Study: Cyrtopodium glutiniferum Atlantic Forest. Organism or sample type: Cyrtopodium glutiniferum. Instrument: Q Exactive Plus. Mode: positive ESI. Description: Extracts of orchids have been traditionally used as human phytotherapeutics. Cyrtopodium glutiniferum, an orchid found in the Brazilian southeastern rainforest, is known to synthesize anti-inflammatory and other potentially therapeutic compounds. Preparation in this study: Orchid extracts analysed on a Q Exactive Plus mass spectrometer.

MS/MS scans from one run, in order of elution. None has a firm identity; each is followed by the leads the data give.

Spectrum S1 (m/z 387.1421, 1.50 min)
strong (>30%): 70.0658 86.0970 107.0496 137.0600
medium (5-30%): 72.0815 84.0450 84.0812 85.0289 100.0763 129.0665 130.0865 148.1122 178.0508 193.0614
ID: Small ions: 130.0865 C6H12NO2+, 129.0665 C5H9N2O2+, 107.0496 C7H7O+, 100.0763 C5H10NO+, 86.0970 C5H12N+, 85.0289 C4H5O2+, 84.0812 C5H10N+, 84.0450 C4H6NO+, 72.0815 C4H10N+, 70.0658 C4H8N+. Commonly read as 86.0970 (leucine or isoleucine immonium), 84.0812 (lysine or pipecolate immonium), 84.0450 (glutamate or glutamine fragment), though other structures fit. Candidate ion formulas, none certain: C17H19N6O5+, score 0.20. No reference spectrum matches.

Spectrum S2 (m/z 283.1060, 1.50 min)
strong (>30%): 114.9619 283.1057 [C11H20KN2O4+ precursor]
medium (5-30%): 70.0660 [C4H8N+] 84.0815 [C5H10N+] 87.0447 [C4H7O2+] 89.0605 [C4H9O2+] 105.0706 [C8H9+] 107.0496 [C7H7O+] 123.0443 [C7H7O2+] 140.0707 [C7H10NO2+] 167.0699 171.0243 239.1496 266.1388
ID: C11H20KN2O4+; most likely C11H20N2O4 as [M+K]+. No structure assigned. Likely class: Carboxylic acids and derivatives. This ion alone may not settle the call. Confidence 0.88.

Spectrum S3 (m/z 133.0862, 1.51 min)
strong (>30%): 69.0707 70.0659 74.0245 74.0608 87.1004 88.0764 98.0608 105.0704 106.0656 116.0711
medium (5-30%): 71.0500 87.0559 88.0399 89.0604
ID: Mass differences fit CH2O2 + H2O to 69.0707. Small ions: 89.0604 C4H9O2+, 88.0764 C4H10NO+, 88.0399 C3H6NO2+, 87.0559 C3H7N2O+, 74.0608 C3H8NO+, 74.0245 C2H4NO2+, 70.0659 C4H8N+. Commonly read as 89.0604 (polyethylene glycol unit), 70.0659 (proline immonium), though other structures fit. Formula: undetermined. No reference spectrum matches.

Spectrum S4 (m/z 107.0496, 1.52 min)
strong (>30%): 107.0497
medium (5-30%): 53.0395 [C4H5+ (loss of C3H2O)] 79.0549 [C6H7+ (loss of CO)] 80.0502
weak (<5%): 55.0187 [C3H3O+ (loss of C4H4)] 68.0137 81.0343 [C5H5O+ (loss of C2H2)] 91.0549 95.0499 105.0451 105.0704
ID: The ion is C7H7O+. Confidence 0.98.

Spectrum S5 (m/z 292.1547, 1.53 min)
strong (>30%): 107.0498 [C7H7O+] 116.0712 [C5H10NO2+] 186.1131 [C9H16NO3+] 187.1073 292.1549 [C16H22NO4+ precursor]
medium (5-30%): 70.0661 [C4H8N+] 108.0532 122.0969 [C8H12N+] 140.1070 [C8H14NO+] 168.1025 [C9H14NO2+]
weak (<5%): 74.0247 127.0396 149.0238 275.1400
ID: C16H22NO4+; most likely C16H21NO4 as [M+H]+. No structure assigned. Likely class: Carboxylic acids and derivatives. Confidence 0.82.

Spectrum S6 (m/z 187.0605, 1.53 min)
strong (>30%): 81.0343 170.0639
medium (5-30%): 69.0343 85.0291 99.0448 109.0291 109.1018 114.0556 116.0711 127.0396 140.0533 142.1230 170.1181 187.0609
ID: Tentative composition C8H11O5+. Some main peaks are unassigned, so the spectrum may be mixed.

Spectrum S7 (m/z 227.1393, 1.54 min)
strong (>30%): 86.0971 [C5H12N+] 100.0400 [C4H6NO2+] 128.1075 [C7H14NO+ (loss of C4H5NO2)] 168.1022 [C9H14NO2+ (loss of C2H5NO)] 185.1289 [C9H17N2O2+ (loss of C2H2O)] 227.1398 [C11H19N2O3+ precursor]
medium (5-30%): 69.0707 [C5H9+] 72.0452 [C3H6NO+] 84.0815 [C5H10N+] 124.0762 [C7H10NO+] 168.0656 [C8H10NO3+ (loss of C3H9N)] 182.0640 182.0818 [C9H12NO3+ (loss of C2H7N)] 210.1124
ID: C11H19N2O3+; most likely C11H18N2O3 as [M+H]+. No structure assigned. Confidence 0.82.

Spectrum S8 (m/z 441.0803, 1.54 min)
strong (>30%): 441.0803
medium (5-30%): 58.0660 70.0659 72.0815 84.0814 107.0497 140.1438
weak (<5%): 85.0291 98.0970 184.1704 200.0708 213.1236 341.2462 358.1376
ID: Small ions: 140.1438 C9H18N+, 107.0497 C7H7O+, 98.0970 C6H12N+, 85.0291 C4H5O2+, 84.0814 C5H10N+, 72.0815 C4H10N+, 70.0659 C4H8N+. Commonly read as 84.0814 (lysine or pipecolate immonium), 70.0659 (proline immonium), though other structures fit. Formula: undetermined. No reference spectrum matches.

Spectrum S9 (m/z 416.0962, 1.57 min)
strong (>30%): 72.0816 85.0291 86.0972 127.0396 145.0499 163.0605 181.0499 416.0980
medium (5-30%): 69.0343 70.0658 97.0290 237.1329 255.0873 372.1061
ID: Small ions: 145.0499 C6H9O4+, 127.0396 C6H7O3+, 97.0290 C5H5O2+, 86.0972 C5H12N+, 85.0291 C4H5O2+, 72.0816 C4H10N+, 70.0658 C4H8N+, 69.0343 C4H5O+. Commonly read as 86.0972 (leucine or isoleucine immonium), 70.0658 (proline immonium), though other structures fit. Candidate ion formulas, none certain: C18H19NNaO9+, score 0.11; C13H23NO12P+, score 0.11. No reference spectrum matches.

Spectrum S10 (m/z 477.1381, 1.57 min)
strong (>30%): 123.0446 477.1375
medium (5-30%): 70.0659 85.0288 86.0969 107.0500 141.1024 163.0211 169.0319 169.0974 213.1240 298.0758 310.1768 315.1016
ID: Small ions: 123.0446 C7H7O2+, 107.0500 C7H7O+, 86.0969 C5H12N+, 85.0288 C4H5O2+, 70.0659 C4H8N+. Commonly read as 70.0659 (proline immonium), though other structures fit. Formula: undetermined. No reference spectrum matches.

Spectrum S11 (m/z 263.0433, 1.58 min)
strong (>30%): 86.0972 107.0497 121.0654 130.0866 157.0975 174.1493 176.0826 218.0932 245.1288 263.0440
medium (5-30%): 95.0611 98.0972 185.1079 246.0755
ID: Small ions: 130.0866 C6H12NO2+, 107.0497 C7H7O+, 98.0972 C6H12N+, 95.0611 C5H7N2+. Formula: undetermined. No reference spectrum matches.

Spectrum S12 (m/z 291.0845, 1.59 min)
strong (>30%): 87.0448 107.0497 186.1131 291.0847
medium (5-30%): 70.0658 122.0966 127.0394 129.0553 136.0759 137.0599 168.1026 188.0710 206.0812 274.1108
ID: Small ions: 129.0553 C6H9O3+, 127.0394 C6H7O3+, 107.0497 C7H7O+, 87.0448 C4H7O2+, 70.0658 C4H8N+. Formula: undetermined. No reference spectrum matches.

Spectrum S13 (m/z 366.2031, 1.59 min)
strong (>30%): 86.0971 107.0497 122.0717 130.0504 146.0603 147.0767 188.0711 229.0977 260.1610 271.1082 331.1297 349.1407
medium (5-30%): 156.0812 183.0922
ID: Small ions: 156.0812 C11H10N+, 147.0767 C5H11N2O3+, 130.0504 C5H8NO3+, 122.0717 C6H8N3+, 107.0497 C7H7O+, 86.0971 C5H12N+. Commonly read as 86.0971 (leucine or isoleucine immonium), though other structures fit. Formula: undetermined. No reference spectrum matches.

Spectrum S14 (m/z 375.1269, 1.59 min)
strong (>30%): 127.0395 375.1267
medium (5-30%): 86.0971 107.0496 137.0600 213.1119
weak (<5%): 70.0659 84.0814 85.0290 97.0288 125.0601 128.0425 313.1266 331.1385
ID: Mass differences fit CO2 to 331.1385. Small ions: 127.0395 C6H7O3+, 125.0601 C7H9O2+, 107.0496 C7H7O+, 97.0288 C5H5O2+, 86.0971 C5H12N+, 85.0290 C4H5O2+, 84.0814 C5H10N+, 70.0659 C4H8N+. Commonly read as 86.0971 (leucine or isoleucine immonium), though other structures fit. Formula: undetermined. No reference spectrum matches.

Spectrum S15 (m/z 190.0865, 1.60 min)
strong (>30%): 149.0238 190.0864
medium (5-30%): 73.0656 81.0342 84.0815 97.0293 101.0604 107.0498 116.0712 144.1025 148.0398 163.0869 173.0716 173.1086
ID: Tentative composition C11H12NO2+. This ion alone may not settle the call.

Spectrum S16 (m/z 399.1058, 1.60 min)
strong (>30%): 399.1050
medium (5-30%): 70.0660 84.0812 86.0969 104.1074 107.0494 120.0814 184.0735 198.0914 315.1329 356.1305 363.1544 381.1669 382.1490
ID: Small ions: 120.0814 C8H10N+, 107.0494 C7H7O+, 104.1074 C5H14NO+, 86.0969 C5H12N+, 84.0812 C5H10N+. Commonly read as 120.0814 (phenylalanine immonium), 104.1074 (choline), 84.0812 (lysine or pipecolate immonium), though other structures fit. Formula: undetermined. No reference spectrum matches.

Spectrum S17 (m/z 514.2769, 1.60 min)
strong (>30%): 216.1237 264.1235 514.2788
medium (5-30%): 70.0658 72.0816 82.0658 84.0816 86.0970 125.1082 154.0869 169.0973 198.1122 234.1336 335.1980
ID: Small ions: 154.0869 C8H12NO2+, 125.1082 C7H13N2+, 86.0970 C5H12N+, 84.0816 C5H10N+, 82.0658 C5H8N+, 72.0816 C4H10N+, 70.0658 C4H8N+. Commonly read as 86.0970 (leucine or isoleucine immonium), 84.0816 (lysine or pipecolate immonium), 70.0658 (proline immonium), though other structures fit. Formula: undetermined. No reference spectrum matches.

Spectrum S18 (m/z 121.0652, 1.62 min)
strong (>30%): 93.0706 [C7H9+ (loss of CO)] 94.0658 103.0548 [C8H7+ (loss of H2O)] 121.0654 [C8H9O+ precursor]
medium (5-30%): 53.0395 [C4H5+ (loss of C4H4O)] 80.0502 91.0549 [C7H7+ (loss of CH2O)] 95.0499 [C6H7O+ (loss of C2H2)]
weak (<5%): 65.0394 [C5H5+ (loss of C3H4O)] 67.0550 [C5H7+ (loss of C3H2O)] 79.0549 [C6H7+ (loss of C2H2O)] 92.0583 93.0454 104.0581
ID: The ion is C8H9O+. Confidence 1.00.

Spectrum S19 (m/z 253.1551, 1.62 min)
strong (>30%): 136.1125 [C9H14N+] 253.1550 [C13H21N2O3+ precursor]
medium (5-30%): 58.0661 [C3H8N+] 80.0502 [C5H6N+] 81.0342 [C5H5O+] 84.0815 [C5H10N+] 85.0291 [C4H5O2+] 87.0448 [C4H7O2+] 89.0604 103.0396 [C4H7O3+] 114.1284 [C7H16N+] 126.0557 [C6H8NO2+] 181.1706 [C11H21N2+ (loss of C2O3)] 225.1603 [C12H21N2O2+ (loss of CO)]
ID: Tentative composition C13H21N2O3+. This spectrum alone may not be enough to confirm it. Confidence 0.70.
Candidates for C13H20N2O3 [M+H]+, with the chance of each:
N-(4-aminobutyl)-3-(3,4-dihydroxyphenyl)propanimidic acid, NCCCCNC(=O)CCc1ccc(O)c(O)c1 0.47
other 0.53

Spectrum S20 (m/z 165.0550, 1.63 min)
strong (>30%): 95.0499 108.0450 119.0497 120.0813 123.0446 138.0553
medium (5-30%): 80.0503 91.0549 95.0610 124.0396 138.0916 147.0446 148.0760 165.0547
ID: Mass differences fit H2O to 147.0446, C2H2O to 123.0446, CH2O2 to 119.0497, C2H2O3 to 91.0549. Small ions: 124.0396 C6H6NO2+, 123.0446 C7H7O2+, 108.0450 C6H6NO+, 95.0610 C5H7N2+, 95.0499 C6H7O+, 91.0549 C7H7+. Commonly read as 91.0549 (benzyl or tropylium), though other structures fit. Formula: undetermined. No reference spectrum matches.

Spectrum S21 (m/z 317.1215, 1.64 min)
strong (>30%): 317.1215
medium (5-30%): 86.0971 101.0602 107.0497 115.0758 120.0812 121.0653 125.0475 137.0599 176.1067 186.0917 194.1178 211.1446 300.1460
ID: Small ions: 121.0653 C8H9O+, 120.0812 C8H10N+, 115.0758 C6H11O2+, 107.0497 C7H7O+, 101.0602 C5H9O2+, 86.0971 C5H12N+. Commonly read as 120.0812 (phenylalanine immonium), 86.0971 (leucine or isoleucine immonium), though other structures fit. Formula: undetermined. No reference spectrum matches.

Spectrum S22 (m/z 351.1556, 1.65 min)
strong (>30%): 72.0816 [C4H10N+] 107.0497 [C7H7O+] 116.0712 [C5H10NO2+] 227.1030 [C10H15N2O4+] 264.1237 [C14H18NO4+ (loss of C3H5NO2)]
medium (5-30%): 70.0659 [C4H8N+] 84.0452 [C4H6NO+] 86.0608 [C4H8NO+] 91.0549 [C7H7+] 129.1390 [C7H17N2+] 246.1133 [C14H16NO3+] 333.1441 335.1971 351.1572 [C17H23N2O6+ precursor]
ID: Tentative composition C17H23N2O6+. Confidence 0.65.

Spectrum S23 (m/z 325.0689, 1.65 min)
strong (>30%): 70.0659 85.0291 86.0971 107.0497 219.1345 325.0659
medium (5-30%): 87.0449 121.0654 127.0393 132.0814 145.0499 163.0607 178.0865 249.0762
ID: Small ions: 163.0607 C6H11O5+, 145.0499 C6H9O4+, 132.0814 C9H10N+, 127.0393 C6H7O3+, 121.0654 C8H9O+, 107.0497 C7H7O+, 87.0449 C4H7O2+, 86.0971 C5H12N+, 85.0291 C4H5O2+, 70.0659 C4H8N+. Commonly read as 163.0607 (hexose oxonium), 86.0971 (leucine or isoleucine immonium), 70.0659 (proline immonium), though other structures fit. Formula: undetermined. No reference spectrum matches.

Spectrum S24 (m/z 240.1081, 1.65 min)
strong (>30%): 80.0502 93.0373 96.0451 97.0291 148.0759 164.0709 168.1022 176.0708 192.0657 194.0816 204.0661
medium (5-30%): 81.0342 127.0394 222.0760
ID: Formula: undetermined. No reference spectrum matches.

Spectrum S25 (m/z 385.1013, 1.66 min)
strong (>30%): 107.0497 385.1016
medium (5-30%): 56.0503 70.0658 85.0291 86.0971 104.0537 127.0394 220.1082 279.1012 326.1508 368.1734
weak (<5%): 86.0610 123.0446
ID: Small ions: 127.0394 C6H7O3+, 123.0446 C7H7O2+, 107.0497 C7H7O+, 86.0971 C5H12N+, 85.0291 C4H5O2+, 70.0658 C4H8N+. Commonly read as 86.0971 (leucine or isoleucine immonium), 70.0658 (proline immonium), though other structures fit. Formula: undetermined. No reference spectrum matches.

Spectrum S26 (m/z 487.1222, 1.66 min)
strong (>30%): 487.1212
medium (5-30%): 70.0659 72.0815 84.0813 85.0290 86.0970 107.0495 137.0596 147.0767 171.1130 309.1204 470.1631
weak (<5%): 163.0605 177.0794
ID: Small ions: 147.0767 C5H11N2O3+, 107.0495 C7H7O+, 86.0970 C5H12N+, 85.0290 C4H5O2+, 84.0813 C5H10N+, 72.0815 C4H10N+, 70.0659 C4H8N+. Commonly read as 86.0970 (leucine or isoleucine immonium), 84.0813 (lysine or pipecolate immonium), 70.0659 (proline immonium), though other structures fit. Formula: undetermined. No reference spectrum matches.

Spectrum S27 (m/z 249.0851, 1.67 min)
strong (>30%): 84.0816 [C5H10N+] 107.0498 [C7H7O+] 137.0600 [C8H9O2+] 204.1162 231.0763 232.0956 249.0870 [C10H14N2NaO4+ precursor]
medium (5-30%): 70.0658 [C4H8N+] 88.0762 [C4H10NO+] 120.0812 [C8H10N+] 121.0651 [C8H9O+] 231.1130 232.1166 232.1545
ID: Tentative composition C10H14N2NaO4+. This ion alone may not settle the call. Confidence 0.88.

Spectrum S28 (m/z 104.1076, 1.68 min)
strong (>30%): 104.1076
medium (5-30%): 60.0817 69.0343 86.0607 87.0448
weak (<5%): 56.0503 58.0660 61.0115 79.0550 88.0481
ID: The ion is C5H14NO+.

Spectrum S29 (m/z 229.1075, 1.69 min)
strong (>30%): 137.0600 [C8H9O2+ (loss of C3H8O3)]
medium (5-30%): 70.0660 86.0607 86.0970 98.0607 107.0497 [C7H7O+] 116.0711 125.0601 [C7H9O2+] 138.0634 140.0471 [C7H8O3+•] 142.0866 156.0813 194.0813 212.0918
ID: Tentative composition C11H17O5+. Confidence 0.70.
